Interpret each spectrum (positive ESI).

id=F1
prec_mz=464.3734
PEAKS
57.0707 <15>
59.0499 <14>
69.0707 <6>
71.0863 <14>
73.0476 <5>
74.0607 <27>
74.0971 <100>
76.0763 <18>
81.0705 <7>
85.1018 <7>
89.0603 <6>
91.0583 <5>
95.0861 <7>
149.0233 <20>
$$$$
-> Low-mass fragments fit 76.0763 C3H10NO+, 74.0971 C4H12N+, 74.0607 C3H8NO+, 71.0863 C5H11+, 57.0707 C4H9+. RT = 45.5 min

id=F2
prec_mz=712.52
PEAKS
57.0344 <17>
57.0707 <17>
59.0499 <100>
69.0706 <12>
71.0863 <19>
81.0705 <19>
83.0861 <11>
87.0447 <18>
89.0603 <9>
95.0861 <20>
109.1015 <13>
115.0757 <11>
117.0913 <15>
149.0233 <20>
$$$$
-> Low-mass fragments fit 95.0861 C7H11+, 87.0447 C4H7O2+, 81.0705 C6H9+, 71.0863 C5H11+, 59.0499 C3H7O+. RT = 45.5 min

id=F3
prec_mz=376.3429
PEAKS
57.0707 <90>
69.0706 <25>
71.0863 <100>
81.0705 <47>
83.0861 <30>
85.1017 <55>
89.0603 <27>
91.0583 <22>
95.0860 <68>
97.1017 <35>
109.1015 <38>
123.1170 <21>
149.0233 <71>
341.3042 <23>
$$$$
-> Low-mass fragments fit 95.0860 C7H11+, 85.1017 C6H13+, 81.0705 C6H9+, 71.0863 C5H11+, 57.0707 C4H9+. RT = 45.5 min

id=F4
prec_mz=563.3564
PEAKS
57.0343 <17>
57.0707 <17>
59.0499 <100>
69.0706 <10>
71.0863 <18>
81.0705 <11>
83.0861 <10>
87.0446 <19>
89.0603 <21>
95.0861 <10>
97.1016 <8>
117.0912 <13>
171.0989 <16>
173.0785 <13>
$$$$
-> Low-mass fragments fit 89.0603 C4H9O2+, 87.0446 C4H7O2+, 71.0863 C5H11+, 59.0499 C3H7O+, 57.0707 C4H9+. Often a marker: 89.0603 (polyethylene glycol unit); isomers are possible. RT = 45.6 min

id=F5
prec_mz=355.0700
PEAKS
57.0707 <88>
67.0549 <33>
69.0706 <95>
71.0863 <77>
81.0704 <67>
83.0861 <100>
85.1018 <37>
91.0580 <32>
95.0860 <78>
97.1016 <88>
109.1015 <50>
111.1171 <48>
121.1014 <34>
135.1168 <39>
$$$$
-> Low-mass fragments fit 97.1016 C7H13+, 95.0860 C7H11+, 83.0861 C6H11+, 69.0706 C5H9+, 57.0707 C4H9+. RT = 45.6 min

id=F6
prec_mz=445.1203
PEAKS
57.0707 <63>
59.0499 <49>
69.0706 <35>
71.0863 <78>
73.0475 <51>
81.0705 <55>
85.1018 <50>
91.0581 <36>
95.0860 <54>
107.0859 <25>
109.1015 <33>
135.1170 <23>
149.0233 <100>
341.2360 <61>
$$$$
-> Low-mass fragments fit 95.0860 C7H11+, 85.1018 C6H13+, 81.0705 C6H9+, 71.0863 C5H11+, 57.0707 C4H9+. RT = 45.6 min

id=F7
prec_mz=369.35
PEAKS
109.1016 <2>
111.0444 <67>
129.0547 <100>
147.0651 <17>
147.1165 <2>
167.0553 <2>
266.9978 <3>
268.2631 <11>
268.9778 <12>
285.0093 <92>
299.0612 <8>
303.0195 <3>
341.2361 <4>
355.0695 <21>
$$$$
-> Likely siloxane background ion. Confidence 0.95. RT = 45.6 min

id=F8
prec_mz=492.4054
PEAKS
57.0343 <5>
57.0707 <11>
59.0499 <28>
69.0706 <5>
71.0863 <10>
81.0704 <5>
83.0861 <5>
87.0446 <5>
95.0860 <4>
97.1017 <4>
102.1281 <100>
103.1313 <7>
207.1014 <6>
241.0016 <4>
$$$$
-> Low-mass fragments fit 102.1281 C6H16N+, 71.0863 C5H11+, 69.0706 C5H9+, 59.0499 C3H7O+, 57.0707 C4H9+. RT = 45.6 min

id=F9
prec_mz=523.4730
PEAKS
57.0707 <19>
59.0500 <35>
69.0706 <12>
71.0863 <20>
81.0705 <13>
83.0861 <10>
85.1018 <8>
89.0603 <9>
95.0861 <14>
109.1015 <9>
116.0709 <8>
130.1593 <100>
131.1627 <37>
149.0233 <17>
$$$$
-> Low-mass fragments fit 130.1593 C8H20N+, 95.0861 C7H11+, 81.0705 C6H9+, 71.0863 C5H11+, 59.0500 C3H7O+. RT = 45.6 min

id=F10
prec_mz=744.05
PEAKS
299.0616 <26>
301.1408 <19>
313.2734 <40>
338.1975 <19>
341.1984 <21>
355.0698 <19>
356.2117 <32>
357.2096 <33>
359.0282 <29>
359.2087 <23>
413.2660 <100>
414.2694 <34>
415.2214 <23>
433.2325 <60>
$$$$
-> Likely siloxane background ion. A better scan would help confirm this. Confidence 0.93. RT = 45.6 min

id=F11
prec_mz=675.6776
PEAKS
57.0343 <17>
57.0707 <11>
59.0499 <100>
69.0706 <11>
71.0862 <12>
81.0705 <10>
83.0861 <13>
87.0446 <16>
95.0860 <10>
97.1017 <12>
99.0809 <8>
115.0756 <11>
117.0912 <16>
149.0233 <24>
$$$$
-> Low-mass fragments fit 117.0912 C6H13O2+, 87.0446 C4H7O2+, 83.0861 C6H11+, 59.0499 C3H7O+, 57.0343 C3H5O+. RT = 45.6 min

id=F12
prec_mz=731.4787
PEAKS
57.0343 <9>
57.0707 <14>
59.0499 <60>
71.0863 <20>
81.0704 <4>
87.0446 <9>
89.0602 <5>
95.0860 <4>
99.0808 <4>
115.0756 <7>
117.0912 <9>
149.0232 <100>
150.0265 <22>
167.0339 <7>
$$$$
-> Low-mass fragments fit 117.0912 C6H13O2+, 87.0446 C4H7O2+, 71.0863 C5H11+, 59.0499 C3H7O+, 57.0707 C4H9+. RT = 45.6 min

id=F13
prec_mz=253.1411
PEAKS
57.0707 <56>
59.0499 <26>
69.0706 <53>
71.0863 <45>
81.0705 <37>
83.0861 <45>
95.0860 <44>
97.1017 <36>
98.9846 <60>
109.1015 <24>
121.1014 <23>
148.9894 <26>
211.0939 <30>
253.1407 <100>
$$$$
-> Low-mass fragments fit 95.0860 C7H11+, 83.0861 C6H11+, 81.0705 C6H9+, 71.0863 C5H11+, 69.0706 C5H9+. RT = 45.7 min

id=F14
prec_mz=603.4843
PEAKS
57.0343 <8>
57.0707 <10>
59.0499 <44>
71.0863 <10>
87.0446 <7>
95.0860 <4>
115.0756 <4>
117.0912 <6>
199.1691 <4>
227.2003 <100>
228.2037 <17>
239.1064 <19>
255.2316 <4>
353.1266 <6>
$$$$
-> Low-mass fragments fit 87.0446 C4H7O2+, 71.0863 C5H11+, 59.0499 C3H7O+, 57.0707 C4H9+, 57.0343 C3H5O+. RT = 45.7 min

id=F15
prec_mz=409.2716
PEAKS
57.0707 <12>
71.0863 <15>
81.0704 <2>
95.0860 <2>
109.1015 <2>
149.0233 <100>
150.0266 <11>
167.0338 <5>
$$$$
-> Low-mass fragments fit 71.0863 C5H11+, 57.0707 C4H9+. RT = 45.7 min

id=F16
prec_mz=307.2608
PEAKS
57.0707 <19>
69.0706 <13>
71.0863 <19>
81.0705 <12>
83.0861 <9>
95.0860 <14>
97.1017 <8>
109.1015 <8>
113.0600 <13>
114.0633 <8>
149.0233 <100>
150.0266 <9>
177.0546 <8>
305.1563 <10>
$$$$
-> Low-mass fragments fit 95.0860 C7H11+, 81.0705 C6H9+, 71.0863 C5H11+, 69.0706 C5H9+, 57.0707 C4H9+. RT = 45.7 min

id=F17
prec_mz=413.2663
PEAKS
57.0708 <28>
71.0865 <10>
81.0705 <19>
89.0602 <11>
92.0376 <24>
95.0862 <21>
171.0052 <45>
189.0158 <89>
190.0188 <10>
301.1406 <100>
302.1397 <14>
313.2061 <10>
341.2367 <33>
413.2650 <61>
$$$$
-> Low-mass fragments fit 95.0862 C7H11+, 89.0602 C4H9O2+, 81.0705 C6H9+. RT = 45.7 min

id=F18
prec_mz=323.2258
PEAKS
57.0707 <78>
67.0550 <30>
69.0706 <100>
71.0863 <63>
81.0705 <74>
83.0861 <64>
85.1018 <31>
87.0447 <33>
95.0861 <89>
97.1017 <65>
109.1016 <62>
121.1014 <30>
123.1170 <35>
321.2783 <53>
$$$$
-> Low-mass fragments fit 97.1017 C7H13+, 95.0861 C7H11+, 81.0705 C6H9+, 69.0706 C5H9+, 57.0707 C4H9+. RT = 45.7 min

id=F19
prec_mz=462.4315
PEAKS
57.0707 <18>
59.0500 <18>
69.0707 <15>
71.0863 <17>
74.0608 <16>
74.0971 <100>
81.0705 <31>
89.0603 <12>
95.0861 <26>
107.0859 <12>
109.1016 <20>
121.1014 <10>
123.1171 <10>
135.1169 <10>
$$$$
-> Low-mass fragments fit 109.1016 C8H13+, 95.0861 C7H11+, 81.0705 C6H9+, 74.0971 C4H12N+, 59.0500 C3H7O+. RT = 45.8 min

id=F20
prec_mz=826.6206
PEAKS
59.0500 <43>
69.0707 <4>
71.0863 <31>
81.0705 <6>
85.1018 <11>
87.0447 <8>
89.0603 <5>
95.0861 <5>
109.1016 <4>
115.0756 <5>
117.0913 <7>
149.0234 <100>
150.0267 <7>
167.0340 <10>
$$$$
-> Low-mass fragments fit 117.0913 C6H13O2+, 87.0447 C4H7O2+, 85.1018 C6H13+, 71.0863 C5H11+, 59.0500 C3H7O+. RT = 45.8 min

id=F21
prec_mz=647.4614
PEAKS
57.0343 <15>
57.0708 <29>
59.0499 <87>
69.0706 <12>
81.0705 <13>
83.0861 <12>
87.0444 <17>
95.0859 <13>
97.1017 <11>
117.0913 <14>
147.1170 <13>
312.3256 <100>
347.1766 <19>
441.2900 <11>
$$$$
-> Low-mass fragments fit 147.1170 C11H15+, 117.0913 C6H13O2+, 87.0444 C4H7O2+, 59.0499 C3H7O+, 57.0343 C3H5O+. RT = 45.8 min

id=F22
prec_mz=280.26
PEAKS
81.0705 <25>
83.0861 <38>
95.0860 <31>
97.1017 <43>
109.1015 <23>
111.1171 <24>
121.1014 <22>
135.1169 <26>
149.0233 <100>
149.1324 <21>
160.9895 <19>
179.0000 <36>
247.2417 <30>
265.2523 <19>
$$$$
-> Unassigned. RT = 45.8 min

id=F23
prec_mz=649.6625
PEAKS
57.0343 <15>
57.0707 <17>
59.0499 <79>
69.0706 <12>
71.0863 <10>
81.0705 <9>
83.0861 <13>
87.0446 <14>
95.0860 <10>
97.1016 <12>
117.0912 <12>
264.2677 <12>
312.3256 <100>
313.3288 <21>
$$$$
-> Low-mass fragments fit 87.0446 C4H7O2+, 83.0861 C6H11+, 59.0499 C3H7O+, 57.0707 C4H9+, 57.0343 C3H5O+. RT = 45.8 min

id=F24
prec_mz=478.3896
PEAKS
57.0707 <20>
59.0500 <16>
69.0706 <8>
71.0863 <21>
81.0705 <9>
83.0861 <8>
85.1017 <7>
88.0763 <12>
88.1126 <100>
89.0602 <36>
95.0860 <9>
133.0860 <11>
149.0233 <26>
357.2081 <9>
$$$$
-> Low-mass fragments fit 89.0602 C4H9O2+, 88.1126 C5H14N+, 71.0863 C5H11+, 59.0500 C3H7O+, 57.0707 C4H9+. Often a marker: 89.0602 (polyethylene glycol unit); isomers are possible. RT = 45.9 min

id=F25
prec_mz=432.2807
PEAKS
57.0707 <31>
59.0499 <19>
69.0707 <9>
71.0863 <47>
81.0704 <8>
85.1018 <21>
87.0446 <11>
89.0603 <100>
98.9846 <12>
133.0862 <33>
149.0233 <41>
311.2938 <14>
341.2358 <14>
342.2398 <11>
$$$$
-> Low-mass fragments fit 133.0862 C6H13O3+, 89.0603 C4H9O2+, 85.1018 C6H13+, 71.0863 C5H11+, 59.0499 C3H7O+. Often a marker: 133.0862 (polyethylene glycol unit), 89.0603 (polyethylene glycol unit); isomers are possible. RT = 45.9 min

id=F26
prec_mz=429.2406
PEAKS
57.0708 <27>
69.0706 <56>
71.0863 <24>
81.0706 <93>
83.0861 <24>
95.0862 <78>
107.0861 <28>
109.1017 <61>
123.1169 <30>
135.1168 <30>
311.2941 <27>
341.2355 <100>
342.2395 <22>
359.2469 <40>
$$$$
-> Low-mass fragments fit 123.1169 C9H15+, 109.1017 C8H13+, 95.0862 C7H11+, 81.0706 C6H9+, 69.0706 C5H9+. RT = 45.9 min

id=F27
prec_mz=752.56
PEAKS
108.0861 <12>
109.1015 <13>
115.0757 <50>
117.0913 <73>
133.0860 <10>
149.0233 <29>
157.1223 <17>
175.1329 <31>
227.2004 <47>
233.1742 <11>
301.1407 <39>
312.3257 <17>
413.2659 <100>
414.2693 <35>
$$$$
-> Low-mass fragments fit 117.0913 C6H13O2+, 115.0757 C6H11O2+, 109.1015 C8H13+. RT = 45.9 min

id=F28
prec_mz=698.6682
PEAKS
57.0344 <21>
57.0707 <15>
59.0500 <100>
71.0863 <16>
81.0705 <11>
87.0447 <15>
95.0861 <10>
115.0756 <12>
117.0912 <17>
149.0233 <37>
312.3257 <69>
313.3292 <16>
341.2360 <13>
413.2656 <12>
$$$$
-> Low-mass fragments fit 117.0912 C6H13O2+, 115.0756 C6H11O2+, 87.0447 C4H7O2+, 71.0863 C5H11+, 59.0500 C3H7O+. RT = 45.9 min

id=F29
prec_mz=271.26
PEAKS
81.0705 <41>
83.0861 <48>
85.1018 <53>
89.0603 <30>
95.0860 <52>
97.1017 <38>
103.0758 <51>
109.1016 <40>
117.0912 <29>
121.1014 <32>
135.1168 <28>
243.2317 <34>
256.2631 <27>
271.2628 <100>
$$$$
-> Unknown. RT = 46.0 min

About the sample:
Organism or sample type: Theonella swinhoei
Acquired on: Q Exactive
Preparation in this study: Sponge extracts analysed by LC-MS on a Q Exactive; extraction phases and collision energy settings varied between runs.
Title: Theonella swinhoei (white chemotype)
MassIVE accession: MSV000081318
